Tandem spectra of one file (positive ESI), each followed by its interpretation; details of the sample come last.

{"title": 1, "precursor": 297.2429, "mass": [297.2429,280.2360,279.2323,206.6225], "i": [100,10,77,25], "assignment": ["C18H33O3+ (precursor)","","C18H31O2+",""]}
Call: Best ion formula, uncertain: C18H33O3+. A better scan would help confirm this. (p = 0.78).

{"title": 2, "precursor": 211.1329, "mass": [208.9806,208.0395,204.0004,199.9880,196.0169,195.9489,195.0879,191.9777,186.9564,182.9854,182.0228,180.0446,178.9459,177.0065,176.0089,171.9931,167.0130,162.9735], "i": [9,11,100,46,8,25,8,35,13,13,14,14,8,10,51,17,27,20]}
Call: Best ion formula, uncertain: C12H19O3+. Another ion of the same compound would help confirm this. Much of the strong signal is not assigned to this ion.

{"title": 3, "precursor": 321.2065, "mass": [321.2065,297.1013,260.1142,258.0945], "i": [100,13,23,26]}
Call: The ion is C19H29O4+. A better scan would help confirm this.

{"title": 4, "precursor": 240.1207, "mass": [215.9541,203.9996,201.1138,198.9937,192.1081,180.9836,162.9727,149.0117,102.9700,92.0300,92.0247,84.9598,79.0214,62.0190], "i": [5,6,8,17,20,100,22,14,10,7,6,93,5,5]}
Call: Likely inorganic or metal-containing ion. (p = 0.80).

{"title": 5, "precursor": 363.2734, "mass": [345.2596,327.2517,235.2059,217.1951,147.1161,135.1162,121.1007,119.0850,109.1010,107.0855,97.1010,95.0855,92.0259,83.0857,81.0701,69.0702,67.0546,55.0549], "i": [13,100,17,13,11,11,12,9,11,9,19,23,10,18,23,29,13,9], "assignment": ["","","C16H27O+","C16H25+","C11H15+","C10H15+","C9H13+","C9H11+","C8H13+","C8H11+","C7H13+","C7H11+","","C6H11+","C6H9+","C5H9+","C5H7+","C4H7+"]}
Call: The ion is C19H39O6+. Likely class: Fatty Acyls. (p = 1.00).

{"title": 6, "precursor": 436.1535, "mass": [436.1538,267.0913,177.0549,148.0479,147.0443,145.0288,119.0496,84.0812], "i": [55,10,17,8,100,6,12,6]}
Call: Formula candidates: C20H26N3O6S+ (score 0.82, explains 100%). Top candidate: [M+H]+ of C20H25N3O6S. Under C20H26N3O6S+: assigned ions: 267.0913 C19H11N2+, 177.0549 C10H9O3+, 147.0443 C9H7O2+, 145.0288 C9H5O2+, 119.0496 C8H7O+, 84.0812 C5H10N+. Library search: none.

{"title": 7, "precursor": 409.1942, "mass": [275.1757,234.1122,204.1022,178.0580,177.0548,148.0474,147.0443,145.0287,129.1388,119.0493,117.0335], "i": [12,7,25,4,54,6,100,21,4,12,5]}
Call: Formula candidates: C18H30N2NaO7+ (score 0.19, explains 90%). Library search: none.

{"title": 8, "precursor": 689.4626, "mass": [423.3616,231.0859,69.0341], "i": [52,100,98], "assignment": ["C30H47O+","C10H15O6+","C4H5O+"]}
Call: Best ion formula, uncertain: C40H65O9+. (p = 0.83).

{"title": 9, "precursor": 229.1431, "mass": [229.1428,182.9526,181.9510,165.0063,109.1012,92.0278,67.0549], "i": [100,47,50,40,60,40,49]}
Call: Best ion formula, uncertain: C12H21O4+.

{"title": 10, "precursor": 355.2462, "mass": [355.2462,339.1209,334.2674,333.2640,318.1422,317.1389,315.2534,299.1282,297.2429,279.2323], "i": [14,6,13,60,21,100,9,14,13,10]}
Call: The ion is C18H36NaO5+. Another ion of the same compound would help confirm this. Much of the strong signal is not assigned to this ion.

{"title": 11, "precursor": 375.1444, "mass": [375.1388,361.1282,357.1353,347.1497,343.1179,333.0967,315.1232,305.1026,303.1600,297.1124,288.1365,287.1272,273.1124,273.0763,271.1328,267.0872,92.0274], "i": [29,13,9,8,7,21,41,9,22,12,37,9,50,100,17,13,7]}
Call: Neutral losses: C3H6 to 333.0967, C2H4O2 to 315.1232. Formula candidates: C20H23O7+ (score 0.89, explains 87%). Top candidate: [M+H]+ of C20H22O7. Under C20H23O7+: peaks explained: 361.1282 C19H21O7+, 347.1497 C19H23O6+, 343.1179 C19H19O6+, 333.0967 C17H17O7+, 315.1232 C18H19O5+, 305.1026 C16H17O6+, 303.1600 C18H23O4+, 297.1124 C18H17O4+, 287.1272 C17H19O4+, 273.1124 C16H17O4+, 273.0763 C15H13O5+, 271.1328 C17H19O3+, 267.0872 C13H15O6+. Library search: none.

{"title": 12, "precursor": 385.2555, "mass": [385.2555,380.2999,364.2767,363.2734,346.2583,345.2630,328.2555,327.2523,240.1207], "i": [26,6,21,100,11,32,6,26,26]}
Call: The ion is C19H38NaO6+. Another ion of the same compound would help confirm this. Much of the strong signal is not assigned to this ion.

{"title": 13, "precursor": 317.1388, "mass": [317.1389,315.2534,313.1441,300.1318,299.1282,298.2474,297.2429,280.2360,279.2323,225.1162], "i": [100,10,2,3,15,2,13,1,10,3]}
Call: Best ion formula, uncertain: C18H21O5+. A better scan would help confirm this.

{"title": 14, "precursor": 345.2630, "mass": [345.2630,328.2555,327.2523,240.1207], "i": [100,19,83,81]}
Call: Likely formula C19H36O5 ([M+H]+, ion C19H37O5+).

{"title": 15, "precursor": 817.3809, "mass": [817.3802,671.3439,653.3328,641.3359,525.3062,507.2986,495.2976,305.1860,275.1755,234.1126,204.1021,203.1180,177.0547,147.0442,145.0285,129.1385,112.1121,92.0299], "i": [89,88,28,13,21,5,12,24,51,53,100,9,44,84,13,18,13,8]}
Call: Small ions: 129.1385 C7H17N2+, 112.1121 C7H14N+. No confident formula. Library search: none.
